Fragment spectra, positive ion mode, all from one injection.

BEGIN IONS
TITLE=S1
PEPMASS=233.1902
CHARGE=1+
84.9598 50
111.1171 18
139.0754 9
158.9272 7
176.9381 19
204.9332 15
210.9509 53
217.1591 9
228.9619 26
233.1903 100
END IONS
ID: Tentative composition C16H25O+. Another ion of the same compound would help confirm this. Some main peaks are unassigned, so the spectrum may be mixed. It comes off at 225 s.

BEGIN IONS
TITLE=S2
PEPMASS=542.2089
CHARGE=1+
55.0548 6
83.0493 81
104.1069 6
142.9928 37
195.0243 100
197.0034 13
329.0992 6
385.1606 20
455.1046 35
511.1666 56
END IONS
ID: Mass differences fit CH5N to 511.1666. Fragments with one fitting formula: 104.1069 C5H14NO+, 83.0493 C5H7O+, 55.0548 C4H7+. It comes off at 395 s.

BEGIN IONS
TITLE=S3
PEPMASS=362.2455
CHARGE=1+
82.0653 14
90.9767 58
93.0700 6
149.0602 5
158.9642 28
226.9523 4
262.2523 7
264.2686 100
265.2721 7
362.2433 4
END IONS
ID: The ion is C18H37NO4P+. A better scan would help confirm this. Confidence 0.95. It comes off at 337 s.
Annotated peaks: m/z 82.0653 C5H8N+ | m/z 93.0700 C7H9+ | m/z 262.2523 C18H32N+ loss of H5O4P | m/z 264.2686 C18H34N+ loss of H3PO4 | m/z 362.2433 C18H37NO4P+ precursor

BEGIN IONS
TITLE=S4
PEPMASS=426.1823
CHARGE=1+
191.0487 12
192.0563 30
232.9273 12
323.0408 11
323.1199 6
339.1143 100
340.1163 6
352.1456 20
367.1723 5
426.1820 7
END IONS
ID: Tentative formulas, best first: C24H29NO4P+, score 0.25. It comes off at 204 s.

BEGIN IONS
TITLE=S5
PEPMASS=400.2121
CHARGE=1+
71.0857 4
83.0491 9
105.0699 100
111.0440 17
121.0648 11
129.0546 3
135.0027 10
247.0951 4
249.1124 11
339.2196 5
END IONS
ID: Tentative formulas, best first: C23H30NO5+, score 0.85. Top candidate: [M+H]+ of C23H29NO5. If C23H30NO5+: fragment formulas: 249.1124 C14H17O4+, 121.0648 C8H9O+, 111.0440 C6H7O2+, 105.0699 C8H9+, 83.0491 C5H7O+. It comes off at 360 s.

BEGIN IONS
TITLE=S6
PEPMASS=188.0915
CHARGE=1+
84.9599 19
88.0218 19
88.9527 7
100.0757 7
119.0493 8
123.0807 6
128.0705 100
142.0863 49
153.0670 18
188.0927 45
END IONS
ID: Ion C8H14NO4+, likely [M+H]+ of C8H13NO4; structure open. Likely class: Carboxylic acids and derivatives. Confidence 0.72. It comes off at 255 s.
Annotated peaks: m/z 100.0757 C5H10NO+ loss of C3H4O3 | m/z 128.0705 C6H10NO2+ loss of C2H4O2 | m/z 142.0863 C7H12NO2+ loss of CH2O2 | m/z 188.0927 C8H14NO4+ precursor

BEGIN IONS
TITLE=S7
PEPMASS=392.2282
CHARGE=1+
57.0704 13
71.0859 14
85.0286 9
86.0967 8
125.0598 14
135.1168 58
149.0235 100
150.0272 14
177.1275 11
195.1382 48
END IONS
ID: [M+NH4]+ of C18H30O8; probably CCC=CCC1C(CC(=O)O)CCC1OC1OC(CO)C(O)C(O)C1O or a near isomer. Confidence 0.72. It comes off at 203 s.
Structure candidates for C18H30O8 [M+NH4]+, most likely first: CCC=CCC1C(CC(=O)O)CCC1OC1OC(CO)C(O)C(O)C1O: 0.36 | CCC=CCC1CCC(OC2OC(CO)C(O)C(O)C2O)C1CC(=O)O: 0.06 | not listed: 0.58
Annotated peaks: m/z 57.0704 C4H9+ | m/z 71.0859 C5H11+ | m/z 85.0286 C4H5O2+ | m/z 125.0598 C7H9O2+ | m/z 135.1168 C10H15+ | m/z 149.0235 C8H5O3+ | m/z 177.1275 C12H17O+ | m/z 195.1382 C12H19O2+ loss of C6H15NO6

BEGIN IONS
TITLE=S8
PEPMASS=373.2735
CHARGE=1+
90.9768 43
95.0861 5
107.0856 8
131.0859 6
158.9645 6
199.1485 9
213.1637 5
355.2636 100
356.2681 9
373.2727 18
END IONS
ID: Ion C24H37O3+, likely [M+H]+ of C24H36O3; structure open. Likely class: Steroids and steroid derivatives. Confidence 0.77. It comes off at 309 s.
Annotated peaks: m/z 95.0861 C7H11+ | m/z 107.0856 C8H11+ | m/z 131.0859 C10H11+ | m/z 199.1485 C15H19+ loss of C9H18O3 | m/z 213.1637 C16H21+ loss of C8H16O3 | m/z 355.2636 C24H35O2+ loss of H2O | m/z 373.2727 C24H37O3+ precursor

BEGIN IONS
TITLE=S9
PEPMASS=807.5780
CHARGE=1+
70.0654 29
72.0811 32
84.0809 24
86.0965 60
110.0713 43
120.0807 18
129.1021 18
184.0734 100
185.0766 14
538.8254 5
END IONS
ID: Fragments with one fitting formula: 129.1021 C6H13N2O+, 120.0807 C8H10N+, 110.0713 C5H8N3+, 86.0965 C5H12N+, 84.0809 C5H10N+, 72.0811 C4H10N+, 70.0654 C4H8N+. Possible markers: 120.0807 (phenylalanine immonium), 110.0713 (histidine immonium), 84.0809 (lysine or pipecolate immonium). It comes off at 275 s.

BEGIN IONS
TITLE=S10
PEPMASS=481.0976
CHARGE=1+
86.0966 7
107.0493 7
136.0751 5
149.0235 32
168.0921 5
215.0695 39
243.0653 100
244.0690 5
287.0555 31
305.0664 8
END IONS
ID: Tentative composition C21H21O13+. Confidence 0.70. It comes off at 203 s.
Annotated peaks: m/z 107.0493 C7H7O+ | m/z 149.0235 C8H5O3+ | m/z 215.0695 C13H11O3+ | m/z 243.0653 C14H11O4+ | m/z 287.0555 C15H11O6+ loss of C6H10O7 | m/z 305.0664 C15H13O7+ loss of C6H8O6

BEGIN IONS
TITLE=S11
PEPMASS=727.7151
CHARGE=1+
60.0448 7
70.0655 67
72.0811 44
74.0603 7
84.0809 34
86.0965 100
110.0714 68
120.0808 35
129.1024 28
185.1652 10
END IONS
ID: Fragments with one fitting formula: 129.1024 C6H13N2O+, 120.0808 C8H10N+, 110.0714 C5H8N3+, 86.0965 C5H12N+, 84.0809 C5H10N+, 74.0603 C3H8NO+, 72.0811 C4H10N+, 70.0655 C4H8N+, 60.0448 C2H6NO+. Possible markers: 120.0808 (phenylalanine immonium), 110.0714 (histidine immonium), 86.0965 (leucine or isoleucine immonium). It comes off at 261 s.

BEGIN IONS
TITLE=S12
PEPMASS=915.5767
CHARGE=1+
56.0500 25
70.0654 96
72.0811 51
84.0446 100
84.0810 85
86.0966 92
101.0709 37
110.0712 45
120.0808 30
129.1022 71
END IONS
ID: Fragments with one fitting formula: 129.1022 C6H13N2O+, 120.0808 C8H10N+, 110.0712 C5H8N3+, 101.0709 C4H9N2O+, 86.0966 C5H12N+, 84.0810 C5H10N+, 84.0446 C4H6NO+, 72.0811 C4H10N+, 70.0654 C4H8N+, 56.0500 C3H6N+. Possible markers: 120.0808 (phenylalanine immonium), 110.0712 (histidine immonium), 86.0966 (leucine or isoleucine immonium). It comes off at 344 s.

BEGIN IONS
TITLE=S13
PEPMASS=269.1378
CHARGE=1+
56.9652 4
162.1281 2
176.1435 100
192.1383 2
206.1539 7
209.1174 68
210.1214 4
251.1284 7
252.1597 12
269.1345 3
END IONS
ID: The ion is C14H21O5+. A better scan would help confirm this. Some main peaks are unassigned, so the spectrum may be mixed. It comes off at 269 s.

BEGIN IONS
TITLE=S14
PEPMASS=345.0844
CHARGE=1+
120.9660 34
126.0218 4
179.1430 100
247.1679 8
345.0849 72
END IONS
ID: The ion is C18H14N2NaO4+. Another ion of the same compound would help confirm this. Some main peaks are unassigned, so the spectrum may be mixed. It comes off at 279 s.

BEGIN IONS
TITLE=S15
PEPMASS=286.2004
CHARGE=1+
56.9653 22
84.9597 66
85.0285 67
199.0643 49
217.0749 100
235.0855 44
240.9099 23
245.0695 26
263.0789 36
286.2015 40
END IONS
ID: Tentative composition C15H28NO4+. A better scan would help confirm this. Some main peaks are unassigned, so the spectrum may be mixed. It comes off at 209 s.

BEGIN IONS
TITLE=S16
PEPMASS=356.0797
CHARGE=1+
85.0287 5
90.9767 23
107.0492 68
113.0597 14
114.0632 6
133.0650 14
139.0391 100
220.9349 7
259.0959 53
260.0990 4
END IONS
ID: Tentative formulas, best first: C15H18NO7S+, score 0.62; C18H15ClN3O3+, score 0.21. If C15H18NO7S+: peaks explained: 259.0959 C15H15O4+, 139.0391 C7H7O3+, 133.0650 C9H9O+, 113.0597 C6H9O2+, 107.0492 C7H7O+, 85.0287 C4H5O2+. It comes off at 198 s.

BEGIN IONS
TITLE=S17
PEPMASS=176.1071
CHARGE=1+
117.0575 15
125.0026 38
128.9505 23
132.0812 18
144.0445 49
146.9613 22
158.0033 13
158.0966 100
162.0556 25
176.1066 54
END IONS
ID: The ion is C11H14NO+. It comes off at 242 s.

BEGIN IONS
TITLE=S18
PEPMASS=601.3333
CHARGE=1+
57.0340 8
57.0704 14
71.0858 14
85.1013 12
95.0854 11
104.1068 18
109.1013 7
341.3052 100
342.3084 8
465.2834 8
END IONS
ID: Likely the lipid LPI 18:0 (C27H53O12P, [M+H]+). Confidence 0.75. It comes off at 396 s.
Annotated peaks: m/z 57.0340 C3H5O+ | m/z 57.0704 C4H9+ | m/z 71.0858 C5H11+ | m/z 85.1013 C6H13+ | m/z 95.0854 C7H11+ | m/z 109.1013 C8H13+ | m/z 341.3052 C21H41O3+ | m/z 465.2834 C26H41O7+ loss of CH13O5P

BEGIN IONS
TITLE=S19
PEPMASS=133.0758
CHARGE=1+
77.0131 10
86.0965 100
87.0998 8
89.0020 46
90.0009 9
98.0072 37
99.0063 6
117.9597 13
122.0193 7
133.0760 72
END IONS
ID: Tentative composition C8H9N2+. The call may need more than this one scan. Some main peaks are unassigned, so the spectrum may be mixed. It comes off at 318 s.

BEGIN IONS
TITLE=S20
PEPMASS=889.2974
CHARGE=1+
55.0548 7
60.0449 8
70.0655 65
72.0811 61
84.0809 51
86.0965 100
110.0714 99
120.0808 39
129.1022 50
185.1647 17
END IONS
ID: Fragments with one fitting formula: 129.1022 C6H13N2O+, 120.0808 C8H10N+, 110.0714 C5H8N3+, 86.0965 C5H12N+, 84.0809 C5H10N+, 72.0811 C4H10N+, 70.0655 C4H8N+, 60.0449 C2H6NO+, 55.0548 C4H7+. Possible markers: 120.0808 (phenylalanine immonium), 110.0714 (histidine immonium), 86.0965 (leucine or isoleucine immonium). It comes off at 263 s.

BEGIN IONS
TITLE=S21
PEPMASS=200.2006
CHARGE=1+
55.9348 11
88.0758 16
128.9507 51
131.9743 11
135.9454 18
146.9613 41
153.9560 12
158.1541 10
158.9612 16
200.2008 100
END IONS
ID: Ion C12H26NO+, likely [M+H]+ of C12H25NO; structure open. Some main peaks are unassigned, so the spectrum may be mixed. It comes off at 359 s.

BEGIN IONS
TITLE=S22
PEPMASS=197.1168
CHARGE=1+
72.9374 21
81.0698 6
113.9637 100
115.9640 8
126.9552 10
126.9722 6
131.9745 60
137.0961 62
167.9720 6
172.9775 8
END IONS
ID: Tentative composition C11H17O3+. Some main peaks are unassigned, so the spectrum may be mixed. It comes off at 308 s.

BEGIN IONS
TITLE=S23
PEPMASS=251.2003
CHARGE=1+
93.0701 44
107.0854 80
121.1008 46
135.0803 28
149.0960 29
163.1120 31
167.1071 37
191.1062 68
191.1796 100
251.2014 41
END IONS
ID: Ion C16H27O2+, likely [M+H]+ of C16H26O2; structure open. Confidence 0.83. It comes off at 276 s.
Structure candidates for C16H26O2 [M+H]+, most likely first: Sclareolide, CC1(C)CCCC2(C)C1CCC1(C)OC(=O)CC12: 0.11 | CC1CCC2=C(CCCC2(C)C)C1(C)CC(=O)O: 0.04 | CC(C)C1(C(C)C)CC2CC1CC21COC(=O)C1: 0.03 | not listed: 0.82
Annotated peaks: m/z 93.0701 C7H9+ loss of C9H18O2 | m/z 107.0854 C8H11+ loss of C8H16O2 | m/z 121.1008 C9H13+ loss of C7H14O2 | m/z 135.0803 C9H11O+ loss of C7H16O | m/z 149.0960 C10H13O+ loss of C6H14O | m/z 163.1120 C11H15O+ loss of C5H12O | m/z 167.1071 C10H15O2+ loss of C6H12 | m/z 191.1796 C14H23+ loss of C2H4O2 | m/z 251.2014 C16H27O2+ precursor

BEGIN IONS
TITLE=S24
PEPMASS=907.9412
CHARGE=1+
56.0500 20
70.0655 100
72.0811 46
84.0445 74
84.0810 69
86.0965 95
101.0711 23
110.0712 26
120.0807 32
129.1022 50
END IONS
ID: Fragments with one fitting formula: 129.1022 C6H13N2O+, 120.0807 C8H10N+, 110.0712 C5H8N3+, 101.0711 C4H9N2O+, 86.0965 C5H12N+, 84.0810 C5H10N+, 84.0445 C4H6NO+, 72.0811 C4H10N+, 70.0655 C4H8N+, 56.0500 C3H6N+. Possible markers: 120.0807 (phenylalanine immonium), 110.0712 (histidine immonium), 86.0965 (leucine or isoleucine immonium). It comes off at 327 s.

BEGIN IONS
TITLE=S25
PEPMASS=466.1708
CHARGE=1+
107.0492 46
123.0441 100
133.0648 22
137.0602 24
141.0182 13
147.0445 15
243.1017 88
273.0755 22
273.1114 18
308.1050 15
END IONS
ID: Ion C22H28NO10+, likely [M+NH4]+ of C22H24O10; structure open. Confidence 0.78. It comes off at 198 s.
Annotated peaks: m/z 107.0492 C7H7O+ | m/z 123.0441 C7H7O2+ | m/z 133.0648 C9H9O+ | m/z 137.0602 C8H9O2+ | m/z 141.0182 C6H5O4+ | m/z 147.0445 C9H7O2+ | m/z 243.1017 C15H15O3+ | m/z 273.0755 C15H13O5+ loss of C7H15NO5 | m/z 273.1114 C16H17O4+ loss of C6H11NO6 | m/z 308.1050 C19H16O4+•

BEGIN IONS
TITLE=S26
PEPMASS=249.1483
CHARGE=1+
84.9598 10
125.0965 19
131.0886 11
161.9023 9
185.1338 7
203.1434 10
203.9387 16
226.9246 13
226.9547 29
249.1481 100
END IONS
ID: Tentative composition C15H21O3+. It comes off at 257 s.

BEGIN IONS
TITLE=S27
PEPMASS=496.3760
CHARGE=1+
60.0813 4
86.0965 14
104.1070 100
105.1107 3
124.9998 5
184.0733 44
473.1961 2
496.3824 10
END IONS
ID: Likely the lipid LPC O-17:0 (C25H54NO6P, [M+H]+). Confidence 0.80. It comes off at 405 s.
Annotated peaks: m/z 86.0965 C5H12N+ | m/z 104.1070 C5H14NO+ | m/z 124.9998 C2H6O4P+ | m/z 184.0733 C5H15NO4P+

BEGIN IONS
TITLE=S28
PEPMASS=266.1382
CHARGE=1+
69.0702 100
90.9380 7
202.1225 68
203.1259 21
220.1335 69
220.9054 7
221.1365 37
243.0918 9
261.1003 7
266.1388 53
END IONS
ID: Tentative composition C14H20NO4+. Confidence 0.79. It comes off at 225 s.
Annotated peaks: m/z 69.0702 C5H9+ loss of C9H11NO4 | m/z 202.1225 C13H16NO+ loss of CH2O2 + H2O | m/z 220.1335 C13H18NO2+ loss of CH2O2 | m/z 266.1388 C14H20NO4+ precursor

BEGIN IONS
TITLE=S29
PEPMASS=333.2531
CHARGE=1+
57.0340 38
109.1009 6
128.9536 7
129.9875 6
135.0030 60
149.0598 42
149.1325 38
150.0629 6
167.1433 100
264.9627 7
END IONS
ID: Fragments with one fitting formula: 167.1433 C11H19O+, 149.1325 C11H17+, 109.1009 C8H13+, 57.0340 C3H5O+. It comes off at 342 s.

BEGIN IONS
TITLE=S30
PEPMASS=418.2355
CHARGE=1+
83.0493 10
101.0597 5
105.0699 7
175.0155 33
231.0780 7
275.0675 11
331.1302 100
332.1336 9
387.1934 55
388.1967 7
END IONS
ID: Tentative formulas, best first: C20H37NO6P+, score 0.66. Top candidate: [M+H]+ of C20H36NO6P. If C20H37NO6P+: fragments: 387.1934 C19H32O6P+, 331.1302 C15H24O6P+, 275.0675 C11H16O6P+, 231.0780 C10H16O4P+, 175.0155 C6H8O4P+, 105.0699 C8H9+, 101.0597 C5H9O2+, 83.0493 C5H7O+. Mass differences fit CH5N to 387.1934. It comes off at 329 s.

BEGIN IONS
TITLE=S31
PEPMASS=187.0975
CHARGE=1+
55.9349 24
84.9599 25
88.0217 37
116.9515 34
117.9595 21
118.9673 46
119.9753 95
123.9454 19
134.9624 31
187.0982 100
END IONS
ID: Reads as inorganic or metal-containing ion. Confidence 0.80. It comes off at 392 s.

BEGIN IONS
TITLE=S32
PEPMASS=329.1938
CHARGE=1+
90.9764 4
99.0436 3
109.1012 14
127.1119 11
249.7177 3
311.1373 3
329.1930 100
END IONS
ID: Fragments with one fitting formula: 127.1119 C8H15O+, 109.1012 C8H13+. It comes off at 210 s.

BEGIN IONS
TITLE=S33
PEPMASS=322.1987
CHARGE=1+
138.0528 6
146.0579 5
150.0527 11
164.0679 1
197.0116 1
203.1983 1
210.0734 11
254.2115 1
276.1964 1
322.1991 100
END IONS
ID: Ion C16H29NNaO4+, likely [M+Na]+ of C16H29NO4; structure open. Likely class: Carboxylic acids and derivatives. Confidence 0.76. It comes off at 255 s.
Structure candidates for C16H29NO4 [M+Na]+, most likely first: CCCCCCCCOC(=O)CCN1CCCC1C(=O)O (in silico): 0.10 | not listed: 0.90
Annotated peaks: m/z 138.0528 C5H9NNaO2+ loss of C11H20O2 | m/z 146.0579 C7H9NNaO+ loss of C9H20O3 | m/z 150.0527 C6H9NNaO2+ loss of C10H20O2 | m/z 164.0679 C7H11NNaO2+ loss of C9H18O2 | m/z 210.0734 C8H13NNaO4+ loss of C8H16 | m/z 254.2115 C15H28NO2+ loss of CHNaO2 | m/z 322.1991 C16H29NNaO4+ precursor

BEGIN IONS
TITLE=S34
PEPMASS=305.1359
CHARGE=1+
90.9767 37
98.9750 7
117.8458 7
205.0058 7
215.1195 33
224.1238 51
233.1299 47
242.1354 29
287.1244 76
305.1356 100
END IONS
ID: Tentative composition C15H22NaO5+. Another ion of the same compound would help confirm this. It comes off at 273 s.
